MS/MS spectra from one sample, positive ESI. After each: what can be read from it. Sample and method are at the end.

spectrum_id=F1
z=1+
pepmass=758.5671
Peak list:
478.366   38 (C25H53NO5P+)
479.387   16 (C26H56O5P+)
496.339   100 (C24H51NO7P+)
497.345   32
498.376   6
502.356   57
503.345   22
504.362   17
520.353   15
521.335   9
522.364   5
575.522   24
576.531   12
577.552   8
ID: Best ion formula, uncertain: C42H81NO8P+. This scan alone may not settle the call. (p = 0.77). Elutes at 13.2 min.

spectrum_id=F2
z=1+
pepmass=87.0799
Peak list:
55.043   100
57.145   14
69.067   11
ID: Composition C5H11O+; not identified further. This scan alone may not settle the call. Much of the strong signal is not assigned to this ion. Elutes at 13.3 min.

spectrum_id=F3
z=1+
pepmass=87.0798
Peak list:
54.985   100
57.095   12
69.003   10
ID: Composition C5H11O+; not identified further. This scan alone may not settle the call. Much of the strong signal is not assigned to this ion. Elutes at 13.3 min.

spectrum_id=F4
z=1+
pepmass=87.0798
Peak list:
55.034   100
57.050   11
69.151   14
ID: Best ion formula, uncertain: C5H11O+. This scan alone may not settle the call. Much of the strong signal is not assigned to this ion. Elutes at 13.4 min.

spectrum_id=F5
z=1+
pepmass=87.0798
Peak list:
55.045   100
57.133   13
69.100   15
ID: Best ion formula, uncertain: C5H11O+. This scan alone may not settle the call. Much of the strong signal is not assigned to this ion. Elutes at 13.4 min.

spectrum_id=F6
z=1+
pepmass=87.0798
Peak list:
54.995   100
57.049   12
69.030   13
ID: Best ion formula, uncertain: C5H11O+. This scan alone may not settle the call. Much of the strong signal is not assigned to this ion. Elutes at 13.5 min.

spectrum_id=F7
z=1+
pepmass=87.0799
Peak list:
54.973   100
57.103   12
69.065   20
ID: Best ion formula, uncertain: C5H11O+. This scan alone may not settle the call. Much of the strong signal is not assigned to this ion. Elutes at 13.5 min.

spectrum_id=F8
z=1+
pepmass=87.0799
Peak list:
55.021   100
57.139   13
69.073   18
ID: Best ion formula, uncertain: C5H11O+. This scan alone may not settle the call. Much of the strong signal is not assigned to this ion. Elutes at 13.5 min.

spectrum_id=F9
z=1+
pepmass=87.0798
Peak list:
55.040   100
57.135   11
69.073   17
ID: Composition C5H11O+; not identified further. This scan alone may not settle the call. Much of the strong signal is not assigned to this ion. Elutes at 13.5 min.

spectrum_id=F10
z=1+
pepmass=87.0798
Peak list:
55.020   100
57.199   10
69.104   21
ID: Best ion formula, uncertain: C5H11O+. This scan alone may not settle the call. Much of the strong signal is not assigned to this ion. Elutes at 13.5 min.

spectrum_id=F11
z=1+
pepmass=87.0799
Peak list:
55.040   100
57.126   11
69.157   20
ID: Composition C5H11O+; not identified further. This scan alone may not settle the call. Much of the strong signal is not assigned to this ion. Elutes at 13.5 min.

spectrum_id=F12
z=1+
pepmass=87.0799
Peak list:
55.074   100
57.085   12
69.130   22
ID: Best ion formula, uncertain: C5H11O+. This scan alone may not settle the call. Much of the strong signal is not assigned to this ion. Elutes at 13.6 min.

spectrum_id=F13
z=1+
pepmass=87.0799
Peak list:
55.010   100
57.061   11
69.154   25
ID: Best ion formula, uncertain: C5H11O+. This scan alone may not settle the call. Much of the strong signal is not assigned to this ion. Elutes at 13.6 min.

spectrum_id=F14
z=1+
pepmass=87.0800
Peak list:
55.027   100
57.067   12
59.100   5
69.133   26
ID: Best ion formula, uncertain: C5H11O+. This scan alone may not settle the call. Much of the strong signal is not assigned to this ion. Elutes at 13.6 min.

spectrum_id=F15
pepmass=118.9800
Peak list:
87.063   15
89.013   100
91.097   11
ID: Likely inorganic or metal-containing ion. This scan alone may not settle the call. (p = 0.78). Elutes at 13.7 min.

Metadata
Source: Homo sapiens
MS platform: LTQ Orbitrap Velos (Thermo Scientific)
Material: maternal plasma
Data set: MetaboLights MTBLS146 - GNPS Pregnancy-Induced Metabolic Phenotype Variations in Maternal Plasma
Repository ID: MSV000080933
